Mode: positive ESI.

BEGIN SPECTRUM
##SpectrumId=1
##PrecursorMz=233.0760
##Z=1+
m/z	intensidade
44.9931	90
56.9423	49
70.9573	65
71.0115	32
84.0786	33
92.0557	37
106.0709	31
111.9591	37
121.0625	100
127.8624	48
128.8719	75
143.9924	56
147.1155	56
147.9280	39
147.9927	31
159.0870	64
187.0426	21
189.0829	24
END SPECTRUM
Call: Precursor loses C2H8NO4P to 92.0557. Fragments with one fitting formula: 71.0115 C3H3O2+.

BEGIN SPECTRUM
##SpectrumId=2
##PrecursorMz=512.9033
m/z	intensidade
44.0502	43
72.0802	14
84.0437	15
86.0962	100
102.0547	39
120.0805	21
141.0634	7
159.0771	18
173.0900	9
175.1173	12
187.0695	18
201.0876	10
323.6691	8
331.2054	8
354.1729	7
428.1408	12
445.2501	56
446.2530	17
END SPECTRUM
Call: Fragments with one fitting formula: 120.0805 C8H10N+, 102.0547 C4H8NO2+, 86.0962 C5H12N+, 84.0437 C4H6NO+, 72.0802 C4H10N+, 44.0502 C2H6N+.

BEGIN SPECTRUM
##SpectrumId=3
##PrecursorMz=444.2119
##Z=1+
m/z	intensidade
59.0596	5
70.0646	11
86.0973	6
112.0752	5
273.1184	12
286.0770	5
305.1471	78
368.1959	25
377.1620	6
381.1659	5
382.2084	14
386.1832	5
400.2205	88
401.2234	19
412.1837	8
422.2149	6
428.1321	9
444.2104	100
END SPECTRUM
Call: Tentative formulas, best first: C23H30N3O6+ (79% of fragment height). Precursor loses CO2 to 400.2205. Fragments with one fitting formula: 86.0973 C5H12N+, 70.0646 C4H8N+, 59.0596 C2H7N2+.

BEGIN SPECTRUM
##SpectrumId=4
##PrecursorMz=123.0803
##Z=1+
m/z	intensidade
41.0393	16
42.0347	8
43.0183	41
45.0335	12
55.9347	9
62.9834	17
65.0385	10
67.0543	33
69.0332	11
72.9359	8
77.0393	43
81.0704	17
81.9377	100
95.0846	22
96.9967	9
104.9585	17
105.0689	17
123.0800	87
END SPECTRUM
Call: Fragments: 77.0393 C6H5+, 43.0183 C2H3O+. C8H11O+; most likely C8H10O as [M+H]+. No structure assigned. (p = 0.77).

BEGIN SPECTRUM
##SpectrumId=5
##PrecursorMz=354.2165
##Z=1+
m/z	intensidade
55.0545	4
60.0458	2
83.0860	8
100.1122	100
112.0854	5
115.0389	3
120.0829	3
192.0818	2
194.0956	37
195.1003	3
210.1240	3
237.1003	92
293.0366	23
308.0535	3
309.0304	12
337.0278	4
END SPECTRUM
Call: Tentative formulas, best first: C21H28N3O2+ (63% of fragment height). Top candidate: [M+H]+ of C21H27N3O2. Fragments with one fitting formula: 100.1122 C6H14N+, 83.0860 C6H11+.

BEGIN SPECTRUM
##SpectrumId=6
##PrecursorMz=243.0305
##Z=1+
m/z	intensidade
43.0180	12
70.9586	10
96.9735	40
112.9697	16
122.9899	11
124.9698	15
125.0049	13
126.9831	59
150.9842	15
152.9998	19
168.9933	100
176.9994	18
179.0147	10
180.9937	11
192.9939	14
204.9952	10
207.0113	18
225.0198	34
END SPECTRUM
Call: Likely iron adduct ion: FeC10H14NONa+. (p = 0.87).

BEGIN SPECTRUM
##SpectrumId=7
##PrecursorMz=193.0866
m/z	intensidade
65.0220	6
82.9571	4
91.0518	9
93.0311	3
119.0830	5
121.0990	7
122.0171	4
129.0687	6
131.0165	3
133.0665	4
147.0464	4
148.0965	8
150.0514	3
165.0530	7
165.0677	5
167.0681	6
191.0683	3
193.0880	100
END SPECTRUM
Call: Precursor loses C2H4O2 to 133.0665.

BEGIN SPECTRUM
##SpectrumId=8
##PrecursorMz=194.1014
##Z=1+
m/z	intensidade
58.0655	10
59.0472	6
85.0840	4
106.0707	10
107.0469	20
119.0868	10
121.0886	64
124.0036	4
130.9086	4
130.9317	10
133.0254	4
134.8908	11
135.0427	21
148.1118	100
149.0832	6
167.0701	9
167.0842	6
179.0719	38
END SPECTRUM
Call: Fragments with one fitting formula: 148.1118 C10H14N+, 58.0655 C3H8N+.

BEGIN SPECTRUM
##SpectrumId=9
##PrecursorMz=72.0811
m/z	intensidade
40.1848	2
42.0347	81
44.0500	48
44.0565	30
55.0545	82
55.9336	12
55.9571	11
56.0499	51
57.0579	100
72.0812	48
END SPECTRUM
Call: Fragments: 56.0499 C3H6N+, 55.0545 C4H7+, 44.0500 C2H6N+, 42.0347 C2H4N+. C4H10N+; most likely C4H9N as [M+H]+. No structure assigned. (p = 0.96).

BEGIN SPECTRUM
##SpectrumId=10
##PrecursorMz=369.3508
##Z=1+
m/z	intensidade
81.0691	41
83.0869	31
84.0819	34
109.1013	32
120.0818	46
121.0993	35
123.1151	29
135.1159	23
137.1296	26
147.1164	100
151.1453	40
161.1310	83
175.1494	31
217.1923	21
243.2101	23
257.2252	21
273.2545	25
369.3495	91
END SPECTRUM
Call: Fragments with one fitting formula: 147.1164 C11H15+, 120.0818 C8H10N+, 109.1013 C8H13+.

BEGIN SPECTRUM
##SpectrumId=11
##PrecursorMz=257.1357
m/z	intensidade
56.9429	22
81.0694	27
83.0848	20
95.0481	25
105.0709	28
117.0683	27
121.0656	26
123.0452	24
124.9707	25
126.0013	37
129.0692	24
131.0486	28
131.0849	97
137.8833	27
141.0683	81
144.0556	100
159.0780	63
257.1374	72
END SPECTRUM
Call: Fragments with one fitting formula: 131.0849 C10H11+, 129.0692 C10H9+, 105.0709 C8H9+, 83.0848 C6H11+, 81.0694 C6H9+.

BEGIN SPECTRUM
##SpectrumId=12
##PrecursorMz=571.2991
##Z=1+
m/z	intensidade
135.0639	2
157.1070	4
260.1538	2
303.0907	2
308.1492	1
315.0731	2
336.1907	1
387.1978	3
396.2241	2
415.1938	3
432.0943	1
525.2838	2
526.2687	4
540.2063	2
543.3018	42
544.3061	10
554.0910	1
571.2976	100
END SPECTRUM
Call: Ion formula probably C27H39N8O6+. (p = 0.76).
Candidates for C27H38N8O6 [M+H]+, with the chance of each: N=C(N)NCCCC1NC(=O)C2CCCN2C(=O)CNC(=O)C2CC(O)CN2C(=O)C(Cc2ccccc2)NC1=O (in silico), p=0.05; N=C(N)NCCCC1NC(=O)C2CCCN2C(=O)C(Cc2ccc(O)cc2)NC(=O)CNC(=O)C2CCCN2C1=O (in silico), p=0.05; not listed, p=0.90

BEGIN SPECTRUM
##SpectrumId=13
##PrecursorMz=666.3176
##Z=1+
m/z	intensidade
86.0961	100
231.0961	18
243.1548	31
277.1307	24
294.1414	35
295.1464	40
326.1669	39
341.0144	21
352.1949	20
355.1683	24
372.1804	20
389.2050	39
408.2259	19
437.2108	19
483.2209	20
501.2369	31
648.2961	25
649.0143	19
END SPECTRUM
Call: Fragments with one fitting formula: 86.0961 C5H12N+.

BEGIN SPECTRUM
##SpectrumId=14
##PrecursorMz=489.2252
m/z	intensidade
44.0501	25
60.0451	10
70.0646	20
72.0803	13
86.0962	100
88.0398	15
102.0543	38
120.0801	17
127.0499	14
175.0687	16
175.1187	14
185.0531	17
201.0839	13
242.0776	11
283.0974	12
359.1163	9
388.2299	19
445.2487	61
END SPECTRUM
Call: Fragments with one fitting formula: 120.0801 C8H10N+, 102.0543 C4H8NO2+, 88.0398 C3H6NO2+, 86.0962 C5H12N+, 72.0803 C4H10N+, 70.0646 C4H8N+, 60.0451 C2H6NO+, 44.0501 C2H6N+.

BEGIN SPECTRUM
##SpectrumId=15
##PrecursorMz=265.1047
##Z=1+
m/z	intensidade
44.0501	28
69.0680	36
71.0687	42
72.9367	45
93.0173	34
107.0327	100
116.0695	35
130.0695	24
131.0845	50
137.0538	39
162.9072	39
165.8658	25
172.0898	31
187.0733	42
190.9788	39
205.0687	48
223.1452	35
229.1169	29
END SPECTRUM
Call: Fragments with one fitting formula: 116.0695 C5H10NO2+, 107.0327 C3H7O4+, 44.0501 C2H6N+.

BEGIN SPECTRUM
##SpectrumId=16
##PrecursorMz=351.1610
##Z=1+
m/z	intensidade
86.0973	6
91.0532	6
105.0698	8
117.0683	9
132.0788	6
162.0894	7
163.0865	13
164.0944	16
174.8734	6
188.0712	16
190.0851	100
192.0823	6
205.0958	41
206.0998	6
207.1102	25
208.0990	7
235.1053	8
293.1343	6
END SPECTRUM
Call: Fragments with one fitting formula: 105.0698 C8H9+, 86.0973 C5H12N+.

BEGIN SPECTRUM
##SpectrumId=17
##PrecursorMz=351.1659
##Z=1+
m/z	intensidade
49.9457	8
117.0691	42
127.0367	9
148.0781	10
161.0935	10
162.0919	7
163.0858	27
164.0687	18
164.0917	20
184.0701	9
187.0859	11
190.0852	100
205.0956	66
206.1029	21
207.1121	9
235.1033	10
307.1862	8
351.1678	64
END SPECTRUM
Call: Tentative formulas, best first: C16H23N4O5+ (89% of fragment height).

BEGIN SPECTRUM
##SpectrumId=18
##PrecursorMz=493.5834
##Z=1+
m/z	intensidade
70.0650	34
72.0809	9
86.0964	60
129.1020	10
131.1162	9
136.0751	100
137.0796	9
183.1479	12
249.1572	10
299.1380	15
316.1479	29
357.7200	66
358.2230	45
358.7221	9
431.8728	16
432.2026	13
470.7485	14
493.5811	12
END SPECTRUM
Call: Fragments with one fitting formula: 86.0964 C5H12N+, 72.0809 C4H10N+, 70.0650 C4H8N+.

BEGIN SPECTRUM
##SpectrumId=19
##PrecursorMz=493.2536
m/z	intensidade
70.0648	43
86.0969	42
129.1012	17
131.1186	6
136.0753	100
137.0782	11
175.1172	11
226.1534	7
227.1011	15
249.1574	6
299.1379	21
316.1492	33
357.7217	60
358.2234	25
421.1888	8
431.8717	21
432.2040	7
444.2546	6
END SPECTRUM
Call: Fragments with one fitting formula: 131.1186 C6H15N2O+, 86.0969 C5H12N+, 70.0648 C4H8N+.

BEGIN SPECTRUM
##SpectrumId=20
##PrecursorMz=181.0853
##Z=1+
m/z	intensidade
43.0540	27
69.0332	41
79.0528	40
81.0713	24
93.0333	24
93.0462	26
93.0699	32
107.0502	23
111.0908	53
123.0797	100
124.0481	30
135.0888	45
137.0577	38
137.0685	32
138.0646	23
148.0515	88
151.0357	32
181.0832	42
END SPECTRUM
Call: Assigned ions: 123.0797 C8H11O+, 69.0332 C4H5O+. Composition C10H13O3+; not identified further. Much of the strong signal is not assigned to this ion.

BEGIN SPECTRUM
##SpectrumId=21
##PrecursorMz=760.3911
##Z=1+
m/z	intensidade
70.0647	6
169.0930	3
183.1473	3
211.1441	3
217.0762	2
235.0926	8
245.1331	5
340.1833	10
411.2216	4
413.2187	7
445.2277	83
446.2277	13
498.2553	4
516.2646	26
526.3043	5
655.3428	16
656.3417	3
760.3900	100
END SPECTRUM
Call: C33H58N7O11S+; most likely C33H57N7O11S as [M+H]+. No structure assigned. (p = 0.70).

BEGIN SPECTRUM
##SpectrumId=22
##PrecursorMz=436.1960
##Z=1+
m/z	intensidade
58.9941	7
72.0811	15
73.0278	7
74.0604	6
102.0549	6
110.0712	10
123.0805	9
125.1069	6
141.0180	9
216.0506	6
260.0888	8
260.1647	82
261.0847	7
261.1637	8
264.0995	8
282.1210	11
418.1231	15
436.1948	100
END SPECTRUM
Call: Tentative formulas, best first: C21H27N5NaO4+ (90% of fragment height). Precursor loses C6H8O6 to 260.1647. Fragments with one fitting formula: 125.1069 C7H13N2+, 102.0549 C4H8NO2+, 74.0604 C3H8NO+, 73.0278 C3H5O2+, 72.0811 C4H10N+.

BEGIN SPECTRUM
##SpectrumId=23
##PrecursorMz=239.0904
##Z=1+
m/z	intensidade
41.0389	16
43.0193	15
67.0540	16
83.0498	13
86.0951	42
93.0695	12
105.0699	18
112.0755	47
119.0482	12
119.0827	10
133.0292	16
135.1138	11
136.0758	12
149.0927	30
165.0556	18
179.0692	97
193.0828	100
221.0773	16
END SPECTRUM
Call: Precursor loses C2H4O2 to 179.0692. Fragments with one fitting formula: 105.0699 C8H9+, 93.0695 C7H9+, 86.0951 C5H12N+, 83.0498 C5H7O+, 67.0540 C5H7+, 41.0389 C3H5+.

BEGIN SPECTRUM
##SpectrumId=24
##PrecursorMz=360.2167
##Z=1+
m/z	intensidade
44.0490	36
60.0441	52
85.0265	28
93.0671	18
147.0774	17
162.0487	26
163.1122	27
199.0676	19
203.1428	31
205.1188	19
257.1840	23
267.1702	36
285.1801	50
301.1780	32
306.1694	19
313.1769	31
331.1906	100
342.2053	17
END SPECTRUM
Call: Ion formula probably C21H30NO4+. (p = 0.80).

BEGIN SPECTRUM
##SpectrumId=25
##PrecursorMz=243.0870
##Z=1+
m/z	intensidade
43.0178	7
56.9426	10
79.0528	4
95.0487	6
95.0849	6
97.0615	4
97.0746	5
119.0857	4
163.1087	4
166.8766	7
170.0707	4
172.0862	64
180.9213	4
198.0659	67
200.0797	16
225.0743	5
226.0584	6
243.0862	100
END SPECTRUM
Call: Fragments: 198.0659 C11H8N3O+, 172.0862 C10H10N3+, 43.0178 C2H3O+. Likely lumichrome, Cc1cc2nc3[nH]c(=O)[nH]c(=O)c3nc2cc1C (C12H10N4O2, [M+H]+). Likely class: Pteridines and derivatives. (p = 0.87).
Candidates for C12H10N4O2 [M+H]+, with the chance of each: lumichrome, Cc1cc2nc3[nH]c(=O)[nH]c(=O)c3nc2cc1C, p=0.87; not listed, p=0.13

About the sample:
Organism: Homo sapiens
MS platform: 6545 Q-TOF LC/MS
Dataset: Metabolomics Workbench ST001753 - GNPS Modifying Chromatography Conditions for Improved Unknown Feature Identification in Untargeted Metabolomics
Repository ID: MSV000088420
